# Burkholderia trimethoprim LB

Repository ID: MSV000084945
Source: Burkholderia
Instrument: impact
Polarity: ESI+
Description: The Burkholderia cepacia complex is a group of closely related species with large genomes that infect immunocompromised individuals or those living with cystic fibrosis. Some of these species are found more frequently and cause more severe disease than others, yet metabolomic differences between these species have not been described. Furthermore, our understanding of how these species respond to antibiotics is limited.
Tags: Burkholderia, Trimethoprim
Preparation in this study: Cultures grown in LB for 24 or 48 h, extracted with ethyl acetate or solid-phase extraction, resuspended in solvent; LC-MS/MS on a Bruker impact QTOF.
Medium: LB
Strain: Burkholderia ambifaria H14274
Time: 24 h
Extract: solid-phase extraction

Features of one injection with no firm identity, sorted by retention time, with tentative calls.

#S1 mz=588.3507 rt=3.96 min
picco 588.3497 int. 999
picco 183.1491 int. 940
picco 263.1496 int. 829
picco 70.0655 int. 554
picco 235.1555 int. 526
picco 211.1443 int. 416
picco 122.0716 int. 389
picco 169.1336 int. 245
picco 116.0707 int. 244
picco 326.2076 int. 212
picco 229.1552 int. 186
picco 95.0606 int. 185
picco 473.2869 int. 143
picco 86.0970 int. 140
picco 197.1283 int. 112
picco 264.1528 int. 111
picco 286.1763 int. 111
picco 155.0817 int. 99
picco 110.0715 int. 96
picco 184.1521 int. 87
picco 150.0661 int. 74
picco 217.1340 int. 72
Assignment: Ion C29H46N7O6+, likely [M+H]+ of C29H45N7O6; structure open. Confidence 0.72.
Annotated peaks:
m/z 70.0655 C4H8N+
m/z 86.0970 C5H12N+
m/z 95.0606 C5H7N2+
m/z 110.0715 C5H8N3+
m/z 116.0707 C5H10NO2+
m/z 122.0716 C6H8N3+
m/z 150.0661 C7H8N3O+
m/z 155.0817 C7H11N2O2+
m/z 169.1336 C9H17N2O+
m/z 197.1283 C10H17N2O2+
m/z 211.1443 C11H19N2O2+
m/z 217.1340 C13H17N2O+
m/z 229.1552 C11H21N2O3+
m/z 235.1555 C12H19N4O+
m/z 286.1763 C13H24N3O4+
m/z 473.2869 C24H37N6O4+
m/z 588.3497 C29H46N7O6+ precursor

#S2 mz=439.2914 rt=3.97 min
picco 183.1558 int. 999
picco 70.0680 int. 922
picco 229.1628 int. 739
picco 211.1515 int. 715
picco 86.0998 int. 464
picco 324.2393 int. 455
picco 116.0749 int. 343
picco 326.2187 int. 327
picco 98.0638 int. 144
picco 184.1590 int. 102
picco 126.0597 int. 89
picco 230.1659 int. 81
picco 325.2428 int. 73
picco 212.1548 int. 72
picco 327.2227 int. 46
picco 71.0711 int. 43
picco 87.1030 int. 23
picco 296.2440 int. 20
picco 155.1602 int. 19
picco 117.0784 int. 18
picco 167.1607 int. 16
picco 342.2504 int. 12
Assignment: Composition C22H39N4O5+; not identified further. This scan alone may not settle the call. Much of the strong signal is not assigned to this ion.

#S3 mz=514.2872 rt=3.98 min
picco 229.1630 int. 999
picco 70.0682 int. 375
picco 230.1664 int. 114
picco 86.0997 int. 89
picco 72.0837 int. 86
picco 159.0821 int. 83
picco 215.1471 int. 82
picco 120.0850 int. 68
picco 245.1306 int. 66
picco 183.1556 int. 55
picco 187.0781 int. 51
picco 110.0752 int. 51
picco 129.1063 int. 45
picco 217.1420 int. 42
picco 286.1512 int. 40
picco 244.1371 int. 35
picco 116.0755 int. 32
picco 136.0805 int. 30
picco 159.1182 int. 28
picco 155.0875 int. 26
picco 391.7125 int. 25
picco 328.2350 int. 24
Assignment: Composition C23H40N5O8+; not identified further. This scan alone may not settle the call. Much of the strong signal is not assigned to this ion.

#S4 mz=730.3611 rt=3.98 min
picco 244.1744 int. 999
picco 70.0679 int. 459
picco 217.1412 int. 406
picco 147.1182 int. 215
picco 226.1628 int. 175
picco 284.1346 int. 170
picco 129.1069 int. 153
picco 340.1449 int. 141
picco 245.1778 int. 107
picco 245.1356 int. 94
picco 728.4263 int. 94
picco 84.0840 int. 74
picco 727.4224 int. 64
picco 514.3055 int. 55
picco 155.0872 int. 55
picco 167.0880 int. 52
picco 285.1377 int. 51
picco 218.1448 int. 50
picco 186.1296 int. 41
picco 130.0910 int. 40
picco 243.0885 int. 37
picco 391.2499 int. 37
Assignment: Composition C35H52N7O8S+; not identified further. This scan alone may not settle the call.

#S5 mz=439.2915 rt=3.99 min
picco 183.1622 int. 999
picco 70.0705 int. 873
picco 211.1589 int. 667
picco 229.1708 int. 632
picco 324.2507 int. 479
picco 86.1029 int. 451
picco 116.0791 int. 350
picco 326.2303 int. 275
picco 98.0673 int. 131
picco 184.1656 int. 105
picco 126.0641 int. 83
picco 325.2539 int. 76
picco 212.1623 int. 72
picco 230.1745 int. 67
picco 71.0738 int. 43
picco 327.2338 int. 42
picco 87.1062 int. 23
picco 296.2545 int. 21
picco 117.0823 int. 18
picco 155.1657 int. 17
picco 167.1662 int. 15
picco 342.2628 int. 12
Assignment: Composition C22H39N4O5+; not identified further. This scan alone may not settle the call.

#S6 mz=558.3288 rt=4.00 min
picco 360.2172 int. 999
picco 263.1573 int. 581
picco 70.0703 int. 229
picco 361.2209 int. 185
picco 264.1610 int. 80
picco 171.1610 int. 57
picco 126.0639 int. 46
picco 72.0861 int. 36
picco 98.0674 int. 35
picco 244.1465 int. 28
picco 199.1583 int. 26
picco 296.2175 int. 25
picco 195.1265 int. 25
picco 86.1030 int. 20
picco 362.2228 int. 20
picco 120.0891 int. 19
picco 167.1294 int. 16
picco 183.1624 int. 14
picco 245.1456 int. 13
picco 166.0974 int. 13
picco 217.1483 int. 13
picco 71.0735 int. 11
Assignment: Likely CC(C)C(N)C(=O)NC(C(=O)N1CCCC1C(=O)N1CCCC1C(=O)NC(Cc1ccccc1)C(=O)O)C(C)C or a close isomer (C29H43N5O6, [M+H]+). Class: Polypeptides. This scan alone may not settle the call. Confidence 0.73.
Possible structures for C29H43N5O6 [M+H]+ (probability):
0.73 CC(C)C(N)C(=O)NC(C(=O)N1CCCC1C(=O)N1CCCC1C(=O)NC(Cc1ccccc1)C(=O)O)C(C)C
0.27 none of these
Annotated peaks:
m/z 171.1610 C8H19N4+
m/z 360.2172 C21H30NO4+

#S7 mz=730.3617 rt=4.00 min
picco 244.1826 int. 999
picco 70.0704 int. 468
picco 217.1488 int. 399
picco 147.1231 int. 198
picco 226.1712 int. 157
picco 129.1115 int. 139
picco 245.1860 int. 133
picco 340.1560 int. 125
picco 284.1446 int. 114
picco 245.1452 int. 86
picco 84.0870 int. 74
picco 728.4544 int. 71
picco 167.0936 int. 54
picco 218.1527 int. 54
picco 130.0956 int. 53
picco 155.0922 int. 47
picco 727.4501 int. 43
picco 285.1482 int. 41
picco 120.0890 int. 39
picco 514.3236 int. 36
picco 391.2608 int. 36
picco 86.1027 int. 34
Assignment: Ion C35H52N7O8S+, likely [M+H]+ of C35H51N7O8S; structure open. This scan alone may not settle the call. Confidence 0.79.
Possible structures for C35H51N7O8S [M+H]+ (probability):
0.15 CSCCC(NC(=O)C1CCC(=O)N1)C(=O)N1CCCC1C(=O)NC(Cc1ccccc1)C(=O)N1CCCC1C(=O)NC(CCCCN)C(=O)O (in silico)
0.85 none of these
Annotated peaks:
m/z 155.0922 C6H11N4O+
m/z 167.0936 C7H11N4O+
m/z 217.1488 C9H21N4S+
m/z 226.1712 C17H22+•
m/z 244.1826 C17H24O+•

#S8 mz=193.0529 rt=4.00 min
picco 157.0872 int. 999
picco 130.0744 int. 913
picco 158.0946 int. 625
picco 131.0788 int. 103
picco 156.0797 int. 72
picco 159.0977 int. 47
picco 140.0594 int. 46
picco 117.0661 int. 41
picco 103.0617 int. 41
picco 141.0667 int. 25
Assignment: Composition C10H10ClN2+; not identified further. This scan alone may not settle the call. Much of the strong signal is not assigned to this ion.
